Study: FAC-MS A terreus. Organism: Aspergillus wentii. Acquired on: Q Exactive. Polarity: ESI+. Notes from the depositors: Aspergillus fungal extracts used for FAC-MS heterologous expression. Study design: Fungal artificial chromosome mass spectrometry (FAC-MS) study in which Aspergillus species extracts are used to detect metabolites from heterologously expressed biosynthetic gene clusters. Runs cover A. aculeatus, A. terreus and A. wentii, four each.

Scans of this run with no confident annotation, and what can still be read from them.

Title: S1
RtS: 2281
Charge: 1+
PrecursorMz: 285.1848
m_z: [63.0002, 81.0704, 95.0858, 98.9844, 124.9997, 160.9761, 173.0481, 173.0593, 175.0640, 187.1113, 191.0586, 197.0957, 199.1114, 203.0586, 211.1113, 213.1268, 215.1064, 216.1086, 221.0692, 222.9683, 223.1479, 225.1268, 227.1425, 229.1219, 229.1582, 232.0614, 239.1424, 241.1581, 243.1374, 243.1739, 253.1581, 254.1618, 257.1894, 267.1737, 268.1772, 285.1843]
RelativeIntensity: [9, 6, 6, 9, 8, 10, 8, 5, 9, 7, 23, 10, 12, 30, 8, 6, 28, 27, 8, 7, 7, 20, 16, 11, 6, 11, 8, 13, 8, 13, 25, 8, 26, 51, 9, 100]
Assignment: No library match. Formula: undetermined. Fragments with one fitting formula: 95.0858 C7H11+.

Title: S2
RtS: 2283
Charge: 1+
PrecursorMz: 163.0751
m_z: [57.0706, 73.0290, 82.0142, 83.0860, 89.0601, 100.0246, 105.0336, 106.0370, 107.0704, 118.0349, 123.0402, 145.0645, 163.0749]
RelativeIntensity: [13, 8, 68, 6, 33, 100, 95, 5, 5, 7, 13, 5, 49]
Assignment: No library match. Formula: undetermined. Fragments with one fitting formula: 89.0601 C4H9O2+.

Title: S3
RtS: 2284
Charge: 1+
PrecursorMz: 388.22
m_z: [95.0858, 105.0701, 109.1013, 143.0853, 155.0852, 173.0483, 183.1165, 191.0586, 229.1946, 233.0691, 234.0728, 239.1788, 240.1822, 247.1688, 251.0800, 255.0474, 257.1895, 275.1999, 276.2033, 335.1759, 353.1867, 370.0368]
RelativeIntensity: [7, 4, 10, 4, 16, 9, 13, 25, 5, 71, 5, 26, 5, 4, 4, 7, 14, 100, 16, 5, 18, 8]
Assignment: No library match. Formula: undetermined. Fragments with one fitting formula: 155.0852 C12H11+, 109.1013 C8H13+, 95.0858 C7H11+.

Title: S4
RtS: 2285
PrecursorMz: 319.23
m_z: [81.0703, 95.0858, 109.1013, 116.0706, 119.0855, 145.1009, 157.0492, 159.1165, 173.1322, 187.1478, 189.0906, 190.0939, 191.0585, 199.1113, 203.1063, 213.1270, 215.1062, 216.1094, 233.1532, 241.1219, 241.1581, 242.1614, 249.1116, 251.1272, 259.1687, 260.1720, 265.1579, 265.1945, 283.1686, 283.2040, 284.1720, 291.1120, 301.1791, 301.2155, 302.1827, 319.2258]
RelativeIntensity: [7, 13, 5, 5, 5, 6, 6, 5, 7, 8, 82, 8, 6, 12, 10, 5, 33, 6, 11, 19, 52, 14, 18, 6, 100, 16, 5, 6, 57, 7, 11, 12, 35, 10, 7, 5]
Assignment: Probably not a sample metabolite as such: calcium adduct ion, CaC17H36ONa+. (p = 0.53)

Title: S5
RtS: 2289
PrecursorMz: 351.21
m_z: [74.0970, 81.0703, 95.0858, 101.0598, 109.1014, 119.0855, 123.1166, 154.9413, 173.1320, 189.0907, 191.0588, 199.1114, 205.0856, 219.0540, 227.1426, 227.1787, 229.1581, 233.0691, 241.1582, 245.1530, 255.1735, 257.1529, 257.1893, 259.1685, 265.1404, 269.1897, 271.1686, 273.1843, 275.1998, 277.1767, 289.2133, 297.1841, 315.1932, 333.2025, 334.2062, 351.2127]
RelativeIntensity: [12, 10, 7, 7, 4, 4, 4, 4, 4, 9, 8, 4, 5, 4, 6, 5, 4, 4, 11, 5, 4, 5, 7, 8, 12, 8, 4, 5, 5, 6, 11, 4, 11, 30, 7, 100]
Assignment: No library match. Formula: undetermined. Fragments with one fitting formula: 173.1320 C13H17+, 123.1166 C9H15+, 119.0855 C9H11+, 109.1014 C8H13+, 101.0598 C5H9O2+, 95.0858 C7H11+.

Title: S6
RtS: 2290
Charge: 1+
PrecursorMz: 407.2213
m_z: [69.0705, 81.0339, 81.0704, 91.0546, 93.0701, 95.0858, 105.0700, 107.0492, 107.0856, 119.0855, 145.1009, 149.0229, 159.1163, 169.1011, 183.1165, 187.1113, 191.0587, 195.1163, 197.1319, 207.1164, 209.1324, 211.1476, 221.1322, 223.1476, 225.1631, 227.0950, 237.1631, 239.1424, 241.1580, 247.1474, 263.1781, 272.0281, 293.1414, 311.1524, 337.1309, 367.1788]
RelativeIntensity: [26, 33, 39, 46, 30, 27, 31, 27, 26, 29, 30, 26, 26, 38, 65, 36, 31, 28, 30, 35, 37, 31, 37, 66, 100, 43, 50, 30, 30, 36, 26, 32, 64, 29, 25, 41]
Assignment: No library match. Formula: undetermined. Fragments with one fitting formula: 169.1011 C13H13+, 159.1163 C12H15+, 149.0229 C8H5O3+, 145.1009 C11H13+, 119.0855 C9H11+, 107.0856 C8H11+, 107.0492 C7H7O+, 105.0700 C8H9+, 95.0858 C7H11+, 93.0701 C7H9+, 91.0546 C7H7+, 81.0339 C5H5O+.

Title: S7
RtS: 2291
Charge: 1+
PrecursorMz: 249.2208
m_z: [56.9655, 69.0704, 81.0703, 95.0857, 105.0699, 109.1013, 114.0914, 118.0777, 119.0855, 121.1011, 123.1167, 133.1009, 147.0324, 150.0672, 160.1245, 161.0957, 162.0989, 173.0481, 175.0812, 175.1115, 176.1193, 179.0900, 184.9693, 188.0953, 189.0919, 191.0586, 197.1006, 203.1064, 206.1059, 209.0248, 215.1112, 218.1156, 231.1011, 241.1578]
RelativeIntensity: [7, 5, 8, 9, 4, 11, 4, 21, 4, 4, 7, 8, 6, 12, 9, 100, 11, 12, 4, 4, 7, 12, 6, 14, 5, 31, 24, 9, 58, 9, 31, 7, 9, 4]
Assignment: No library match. Formula: undetermined. Fragments with one fitting formula: 133.1009 C10H13+, 123.1167 C9H15+, 109.1013 C8H13+, 95.0857 C7H11+.

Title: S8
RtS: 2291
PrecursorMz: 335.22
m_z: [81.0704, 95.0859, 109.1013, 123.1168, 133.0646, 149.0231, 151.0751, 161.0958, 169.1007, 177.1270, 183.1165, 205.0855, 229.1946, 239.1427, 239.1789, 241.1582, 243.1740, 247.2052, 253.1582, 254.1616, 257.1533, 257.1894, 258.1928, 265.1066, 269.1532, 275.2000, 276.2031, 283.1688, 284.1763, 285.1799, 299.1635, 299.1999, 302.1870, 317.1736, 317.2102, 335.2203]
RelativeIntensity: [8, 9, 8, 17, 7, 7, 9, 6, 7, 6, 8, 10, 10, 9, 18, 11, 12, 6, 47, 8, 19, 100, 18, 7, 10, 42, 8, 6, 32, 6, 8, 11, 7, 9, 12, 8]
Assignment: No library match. Formula: undetermined. Fragments with one fitting formula: 151.0751 C9H11O2+, 123.1168 C9H15+, 109.1013 C8H13+, 95.0859 C7H11+.

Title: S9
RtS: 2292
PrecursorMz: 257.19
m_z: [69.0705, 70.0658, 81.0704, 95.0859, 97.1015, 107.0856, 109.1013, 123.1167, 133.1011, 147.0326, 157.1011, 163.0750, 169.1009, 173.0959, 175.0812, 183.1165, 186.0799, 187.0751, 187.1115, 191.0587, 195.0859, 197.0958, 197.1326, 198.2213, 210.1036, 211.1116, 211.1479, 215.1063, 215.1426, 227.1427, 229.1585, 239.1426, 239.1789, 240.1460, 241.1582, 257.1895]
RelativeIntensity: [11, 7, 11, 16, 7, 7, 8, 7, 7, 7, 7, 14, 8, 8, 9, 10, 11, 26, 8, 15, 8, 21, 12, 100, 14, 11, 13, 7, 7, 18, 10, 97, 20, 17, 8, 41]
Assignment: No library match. Formula: undetermined. Fragments with one fitting formula: 169.1009 C13H13+, 157.1011 C12H13+, 133.1011 C10H13+, 123.1167 C9H15+, 109.1013 C8H13+, 107.0856 C8H11+, 97.1015 C7H13+, 95.0859 C7H11+.

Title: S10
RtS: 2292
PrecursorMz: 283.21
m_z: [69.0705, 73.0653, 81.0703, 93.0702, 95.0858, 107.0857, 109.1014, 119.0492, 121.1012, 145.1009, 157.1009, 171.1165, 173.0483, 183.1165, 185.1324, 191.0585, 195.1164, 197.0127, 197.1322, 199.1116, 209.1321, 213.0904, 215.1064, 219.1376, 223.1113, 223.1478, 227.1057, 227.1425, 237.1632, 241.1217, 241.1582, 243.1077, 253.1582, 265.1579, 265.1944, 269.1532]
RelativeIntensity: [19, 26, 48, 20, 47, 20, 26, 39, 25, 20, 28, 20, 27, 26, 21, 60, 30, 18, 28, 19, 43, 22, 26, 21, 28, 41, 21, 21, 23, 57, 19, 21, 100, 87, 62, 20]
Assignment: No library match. Formula: undetermined. Fragments with one fitting formula: 121.1012 C9H13+, 109.1014 C8H13+, 107.0857 C8H11+, 95.0858 C7H11+, 93.0702 C7H9+.

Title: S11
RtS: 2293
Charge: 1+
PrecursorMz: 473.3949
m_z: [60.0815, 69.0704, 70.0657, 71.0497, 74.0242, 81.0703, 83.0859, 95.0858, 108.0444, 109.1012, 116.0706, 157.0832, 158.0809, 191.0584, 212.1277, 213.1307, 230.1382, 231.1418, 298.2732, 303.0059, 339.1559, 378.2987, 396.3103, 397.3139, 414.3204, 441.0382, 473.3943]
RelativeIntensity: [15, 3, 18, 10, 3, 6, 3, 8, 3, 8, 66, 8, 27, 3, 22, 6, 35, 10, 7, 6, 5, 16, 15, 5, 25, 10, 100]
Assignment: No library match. Formula: undetermined. Fragments with one fitting formula: 158.0809 C7H12NO3+, 116.0706 C5H10NO2+, 109.1012 C8H13+, 95.0858 C7H11+.

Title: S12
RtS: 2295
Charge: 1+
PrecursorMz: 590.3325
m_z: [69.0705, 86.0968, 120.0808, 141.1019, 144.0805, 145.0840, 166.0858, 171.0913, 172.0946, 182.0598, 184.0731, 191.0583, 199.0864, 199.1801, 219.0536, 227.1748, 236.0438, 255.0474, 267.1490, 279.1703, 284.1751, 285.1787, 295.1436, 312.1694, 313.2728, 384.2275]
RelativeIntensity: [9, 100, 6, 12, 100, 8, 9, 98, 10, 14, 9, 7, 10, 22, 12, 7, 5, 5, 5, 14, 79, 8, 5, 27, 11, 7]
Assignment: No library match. Formula: undetermined. Fragments with one fitting formula: 171.0913 C11H11N2+, 144.0805 C10H10N+, 141.1019 C7H13N2O+, 120.0808 C8H10N+.

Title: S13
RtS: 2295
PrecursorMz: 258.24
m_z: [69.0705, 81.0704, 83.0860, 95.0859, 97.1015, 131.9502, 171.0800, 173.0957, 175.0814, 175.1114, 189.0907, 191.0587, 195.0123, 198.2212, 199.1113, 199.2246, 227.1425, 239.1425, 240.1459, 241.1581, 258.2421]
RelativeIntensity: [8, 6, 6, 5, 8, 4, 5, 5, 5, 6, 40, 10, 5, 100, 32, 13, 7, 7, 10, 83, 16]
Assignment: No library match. Formula: undetermined.

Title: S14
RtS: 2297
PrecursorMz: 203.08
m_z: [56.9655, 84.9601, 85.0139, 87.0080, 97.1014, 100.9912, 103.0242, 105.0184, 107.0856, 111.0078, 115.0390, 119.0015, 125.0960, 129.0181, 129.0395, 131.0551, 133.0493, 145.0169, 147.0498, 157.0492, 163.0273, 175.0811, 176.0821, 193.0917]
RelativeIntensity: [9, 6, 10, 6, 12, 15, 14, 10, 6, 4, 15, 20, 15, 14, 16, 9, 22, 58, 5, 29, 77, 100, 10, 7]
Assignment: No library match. Formula: undetermined. Fragments with one fitting formula: 157.0492 C7H9O4+, 133.0493 C5H9O4+, 129.0181 C5H5O4+, 125.0960 C8H13O+, 107.0856 C8H11+.

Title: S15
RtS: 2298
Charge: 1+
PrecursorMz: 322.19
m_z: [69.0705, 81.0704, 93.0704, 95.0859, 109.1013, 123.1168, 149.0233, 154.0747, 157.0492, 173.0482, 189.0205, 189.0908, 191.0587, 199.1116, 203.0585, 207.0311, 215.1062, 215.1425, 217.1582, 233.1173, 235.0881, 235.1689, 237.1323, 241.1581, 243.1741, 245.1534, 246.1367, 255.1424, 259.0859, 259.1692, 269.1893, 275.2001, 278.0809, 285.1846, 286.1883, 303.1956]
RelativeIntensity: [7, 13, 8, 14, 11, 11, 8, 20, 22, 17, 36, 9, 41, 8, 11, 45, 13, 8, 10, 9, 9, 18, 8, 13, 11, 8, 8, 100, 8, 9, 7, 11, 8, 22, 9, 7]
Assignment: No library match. Formula: undetermined. Fragments with one fitting formula: 123.1168 C9H15+, 109.1013 C8H13+, 95.0859 C7H11+.

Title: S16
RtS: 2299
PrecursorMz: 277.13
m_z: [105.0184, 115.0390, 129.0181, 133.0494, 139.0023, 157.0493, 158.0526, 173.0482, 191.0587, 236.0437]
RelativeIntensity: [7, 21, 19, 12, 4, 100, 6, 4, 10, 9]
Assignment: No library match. Formula: undetermined. Fragments with one fitting formula: 133.0494 C5H9O4+, 129.0181 C5H5O4+, 115.0390 C5H7O3+, 105.0184 C3H5O4+.
